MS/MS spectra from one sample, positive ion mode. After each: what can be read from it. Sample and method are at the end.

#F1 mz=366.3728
284.2946 100 C18H38NO+ (C6H10 lost)
366.3712 17 C24H48NO+ precursor
285.2982 17
199.9672 2
ID: Tentatively N-cyclohexyloctadecanamide, CCCCCCCCCCCCCCCCCC(=O)NC1CCCCC1 or a related isomer (C24H47NO, [M+H]+). Confidence 0.66. RT = 594 s.
Candidates for C24H47NO [M+H]+, with the chance of each: 66% N-cyclohexyloctadecanamide, CCCCCCCCCCCCCCCCCC(=O)NC1CCCCC1; 34% something else

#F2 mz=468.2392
189.1277 100 C13H17O+
412.1775 63
413.1772 21
190.1306 13
356.1127 10 C19H18NO6+ (C8H16 lost)
468.2351 7 C27H34NO6+ precursor
300.0506 7 C15H10NO6+ (C12H24 lost)
414.1824 6
357.1112 5
394.2320 4
ID: Tentative composition C27H34NO6+. A better scan would help confirm this. Confidence 0.55. RT = 586 s

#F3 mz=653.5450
264.1231 100 C14H18NO4+
192.1381 26 C12H18NO+
282.1326 14 C14H20NO5+
265.1272 12
190.1230 12 C12H16NO+
236.1296 11 C16H16N2+•
262.1088 11
218.1181 5 C13H16NO2+
238.1420 4
234.1081 4
544.3593 4
596.3849 3
266.1319 3
220.0980 3
191.1042 3
193.1424 3
235.1191 3
280.1175 2
ID: Tentative composition C38H73N2O6+. Another ion of the same compound would help confirm this. Confidence 0.63. RT = 630 s

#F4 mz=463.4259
256.2634 100 C16H34NO+
338.3414 88 C22H44NO+ (C7H11NO lost)
257.2677 21
339.3446 15
238.2523 3
ID: Tentative composition C29H55N2O2+. Confidence 0.85. RT = 603 s.
Candidates for C29H54N2O2 [M+H]+, with the chance of each: 31% N-cyclohexyl-N-(cyclohexylcarbamoyl)hexadecanamide, CCCCCCCCCCCCCCCC(=O)N(C(=O)NC1CCCCC1)C1CCCCC1; 69% something else

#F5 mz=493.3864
493.3887 100 C28H54NaO5+ precursor
381.2608 94 C20H38NaO5+ (C8H16 lost)
382.2651 34
269.1375 32
490.3611 5
222.0307 4
400.4372 4
427.7988 4
270.1353 4
383.2662 3
193.1909 3
238.2141 3
326.2273 3
409.2425 3
295.2258 3
382.1829 3
409.3828 3
430.4396 3
ID: Ion C28H54NaO5+, likely [M+Na]+ of C28H54O5; structure open. A better scan would help confirm this. Confidence 0.78. RT = 629 s.
Candidates for C28H54O5 [M+Na]+, with the chance of each: 17% 2-ethylhexyl 6-[6-(2-ethylhexoxy)-6-oxohexoxy]hexanoate, CCCCC(CC)COC(=O)CCCCCOCCCCCC(=O)OCC(CC)CCCC; 83% something else

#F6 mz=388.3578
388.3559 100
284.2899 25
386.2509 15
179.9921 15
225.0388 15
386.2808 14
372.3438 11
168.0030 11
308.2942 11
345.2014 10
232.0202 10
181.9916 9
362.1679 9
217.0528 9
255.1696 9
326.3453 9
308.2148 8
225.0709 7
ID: Composition C26H46NO+; not identified further. A better scan would help confirm this. RT = 568 s

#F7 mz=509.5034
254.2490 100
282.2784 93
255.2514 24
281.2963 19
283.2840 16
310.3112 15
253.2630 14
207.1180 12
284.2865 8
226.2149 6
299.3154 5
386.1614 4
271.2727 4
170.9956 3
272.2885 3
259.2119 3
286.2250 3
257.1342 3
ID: Composition C32H65N2O2+; not identified further. A better scan would help confirm this. RT = 636 s

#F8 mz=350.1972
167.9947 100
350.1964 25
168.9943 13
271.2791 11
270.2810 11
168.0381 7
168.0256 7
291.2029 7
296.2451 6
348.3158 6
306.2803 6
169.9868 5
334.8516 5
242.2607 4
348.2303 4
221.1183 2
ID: Tentative composition C20H32NS2+. A better scan would help confirm this. RT = 593 s

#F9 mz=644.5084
213.0764 100 C10H13O5+
215.0477 18
195.0650 14 C10H11O4+
193.0477 13
535.3309 10
211.0614 8
214.0793 8
536.3284 4
423.1980 4
191.1431 3
311.0751 3
253.0668 3
194.0585 3
641.5282 3
642.4990 3
545.5020 3
288.2447 3
177.1022 3
ID: Tentative composition C36H70NO8+. A better scan would help confirm this. Confidence 0.69. RT = 620 s

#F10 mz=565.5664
282.2793 100 C18H36NO+
310.3105 96 C20H40NO+
309.3270 21 C20H41N2+
311.3140 21
283.2809 20
247.2071 19
281.2959 15 C18H37N2+
299.3051 12 C18H39N2O+
327.3369 9 C20H43N2O+
248.2095 8
328.3430 5
356.1075 3
284.2856 3
562.2745 3
300.3055 3
312.3159 2
395.2916 2
358.1112 2
ID: Likely N-[2-(hexadecanoylamino)ethyl]octadecanamide, CCCCCCCCCCCCCCCCCC(=O)NCCNC(=O)CCCCCCCCCCCCCCC or a close isomer (C36H72N2O2, [M+H]+). Confidence 0.72. RT = 574 s.
Candidates for C36H72N2O2 [M+H]+, with the chance of each: 72% N-[2-(hexadecanoylamino)ethyl]octadecanamide, CCCCCCCCCCCCCCCCCC(=O)NCCNC(=O)CCCCCCCCCCCCCCC; 28% something else

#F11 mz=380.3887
298.3107 100 C19H40NO+ (C6H10 lost)
299.3133 18
380.3889 16 C25H50NO+ precursor
199.9659 9
ID: Ion C25H50NO+, likely [M+H]+ of C25H49NO; structure open. Confidence 0.74. RT = 597 s

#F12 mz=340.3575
340.3578 100 C22H46NO+ precursor
256.2636 21 C16H34NO+ (C6H12 lost)
257.2654 6
338.3406 2
256.3023 1
169.9907 1
211.1221 1
186.1865 1
240.2315 1
225.1278 1
228.2388 1
228.1272 1
170.9851 1
297.6900 1
ID: Composition C22H46NO+; not identified further. A better scan would help confirm this. Confidence 0.92. RT = 595 s

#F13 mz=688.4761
688.4750 100 C38H67NNaO8+ precursor
628.4551 19 C36H63NNaO6+ (C2H4O2 lost)
551.5009 10 C35H67O4+ (C3NNaO4 lost)
686.4609 9
308.1450 8
537.4884 6 C34H65O4+ (C4H2NNaO4 lost)
629.4568 6
516.3328 6
576.3466 5
251.0932 3 C16H13NO2+•
626.4448 3
577.3409 2
244.1353 2
574.3331 2 C30H49NNaO8+ (C8H18 lost)
305.1737 1 C18H25O4+
517.3400 1
433.2604 1
262.1436 1 C15H20NO3+
ID: Tentative composition C38H67NNaO8+. A better scan would help confirm this. Confidence 0.78. RT = 584 s

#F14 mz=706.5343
551.5025 100 C35H67O4+ (C3H10NO4P lost)
552.5099 34
691.4791 23
706.5261 16
299.2603 12 C21H33N+•
594.3959 12
692.4803 12
565.5202 11 C36H69O4+ (C2H8NO4P lost)
535.4738 10
553.5053 10
703.4809 8
537.4853 8 C34H65O4+ (C4H12NO4P lost)
436.2724 8
565.3532 7
313.2722 6 C19H37O3+
563.3544 6
316.1115 6
327.2890 6 C20H39O3+
ID: Tentatively the lipid PE 33:0 (C38H76NO8P, [M+H]+). Confidence 0.61. RT = 624 s

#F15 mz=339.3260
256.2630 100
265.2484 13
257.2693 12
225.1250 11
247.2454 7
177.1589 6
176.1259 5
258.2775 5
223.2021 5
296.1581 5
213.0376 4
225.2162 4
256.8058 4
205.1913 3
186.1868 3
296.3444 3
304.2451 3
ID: Tentative composition C22H43O2+. A better scan would help confirm this. Much of the strong signal is not assigned to this ion. RT = 612 s

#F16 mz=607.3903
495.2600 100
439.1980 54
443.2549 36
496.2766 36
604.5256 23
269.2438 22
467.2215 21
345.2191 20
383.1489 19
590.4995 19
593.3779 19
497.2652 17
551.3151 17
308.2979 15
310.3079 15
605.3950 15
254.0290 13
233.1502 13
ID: Tentative composition C38H56O4P+. A better scan would help confirm this. Much of the strong signal is not assigned to this ion. RT = 637 s

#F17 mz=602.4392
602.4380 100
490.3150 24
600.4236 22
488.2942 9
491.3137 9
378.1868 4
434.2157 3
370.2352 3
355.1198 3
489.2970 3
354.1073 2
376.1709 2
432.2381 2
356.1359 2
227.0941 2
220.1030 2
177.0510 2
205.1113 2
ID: Tentative composition C34H61NNaO6+. A better scan would help confirm this. RT = 587 s

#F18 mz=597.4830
264.1228 100 C14H18NO4+
220.0959 29 C12H14NO3+
192.1375 25 C12H18NO+
262.1107 24
236.1276 20 C13H18NO3+
265.1259 15
488.3017 15
282.1361 14
190.1242 9
218.1163 8 C13H16NO2+
595.4572 7
193.1398 6
216.1020 6 C13H14NO2+
254.1366 5
597.4807 4 C34H65N2O6+ precursor
272.2121 4
208.1325 4
377.1811 4
ID: Tentative composition C34H65N2O6+. Another ion of the same compound would help confirm this. Confidence 0.69. RT = 587 s

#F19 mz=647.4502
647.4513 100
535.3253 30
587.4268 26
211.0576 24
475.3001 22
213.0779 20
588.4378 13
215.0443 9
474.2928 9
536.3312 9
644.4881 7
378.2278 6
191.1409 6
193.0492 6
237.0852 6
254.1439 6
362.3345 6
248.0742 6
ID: Tentative composition C36H64NaO8+. A better scan would help confirm this. RT = 623 s

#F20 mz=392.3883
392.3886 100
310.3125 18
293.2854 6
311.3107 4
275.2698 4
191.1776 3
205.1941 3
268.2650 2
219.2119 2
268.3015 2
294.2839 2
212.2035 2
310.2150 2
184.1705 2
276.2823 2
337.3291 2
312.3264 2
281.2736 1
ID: Tentative composition C26H50NO+. A better scan would help confirm this. RT = 584 s

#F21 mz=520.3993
250.1441 100 C14H20NO3+
520.3994 35 C31H54NO5+ precursor
296.1497 28 C15H22NO5+
408.2757 23 C23H38NO5+ (C8H16 lost)
278.1401 22
191.1076 17
251.0469 17
190.1217 13 C12H16NO+
209.1195 12 C15H15N+•
251.1514 11 C14H21NO3+•
232.1360 9
297.1527 9
377.1851 8
191.1322 7
279.1456 7
208.1330 4 C12H18NO2+
362.2710 4
208.0590 4
ID: Tentative composition C31H54NO5+. A better scan would help confirm this. Confidence 0.77. RT = 577 s

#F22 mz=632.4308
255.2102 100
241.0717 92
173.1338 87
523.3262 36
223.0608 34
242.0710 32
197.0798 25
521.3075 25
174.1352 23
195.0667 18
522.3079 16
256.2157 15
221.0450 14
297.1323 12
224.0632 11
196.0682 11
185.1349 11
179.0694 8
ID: Tentative composition C40H58NO5+. A better scan would help confirm this. RT = 610 s

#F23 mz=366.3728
284.2938 100 C18H38NO+ (C6H10 lost)
285.3002 23
366.3709 12 C24H48NO+ precursor
167.9937 5
286.3016 3
169.9873 3
199.9648 3
364.2142 2
364.3592 2
ID: Ion C24H48NO+, likely [M+H]+ of C24H47NO; structure open. A better scan would help confirm this. Confidence 0.84. RT = 626 s.
Candidates for C24H47NO [M+H]+, with the chance of each: 23% N-cyclohexyloctadecanamide, CCCCCCCCCCCCCCCCCC(=O)NC1CCCCC1; 77% something else

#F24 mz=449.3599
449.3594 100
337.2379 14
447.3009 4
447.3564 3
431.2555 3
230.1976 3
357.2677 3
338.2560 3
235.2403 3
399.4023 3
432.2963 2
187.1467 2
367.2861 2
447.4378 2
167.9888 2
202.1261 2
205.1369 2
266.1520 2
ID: Tentative composition C26H50NaO4+. Another ion of the same compound would help confirm this. RT = 605 s

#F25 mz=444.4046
185.1170 100 C10H17O3+
203.1273 59 C10H19O4+
204.1328 20
224.1488 20
281.2130 11
191.1823 7
186.1157 6
238.1591 5
295.0655 5
442.3459 5
272.2485 5
213.1299 5
192.0173 4
220.1241 4
215.1217 4
315.2473 4
370.1356 4
428.4448 4
ID: Ion C26H54NO4+, likely [M+NH4]+ of C26H50O4; structure open. Likely class: Fatty Acyls. Confidence 0.83. RT = 606 s.
Candidates for C26H50O4 [M+NH4]+, with the chance of each: 46% Dioctyl sebacate, CCCCCCCCOC(=O)CCCCCCCCC(=O)OCCCCCCCC; 7% bis (2ethylhexyl) sebacate, CCCCC(CC)COC(=O)CCCCCCCCC(=O)OCC(CC)CCCC; 47% something else

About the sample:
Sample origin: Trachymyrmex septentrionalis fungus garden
Mass spectrometer: maXis
Material: fungus garden
Method: C18 reversed phase, ESI, maXis Q-TOF
Extract: dichloromethane/methanol
Data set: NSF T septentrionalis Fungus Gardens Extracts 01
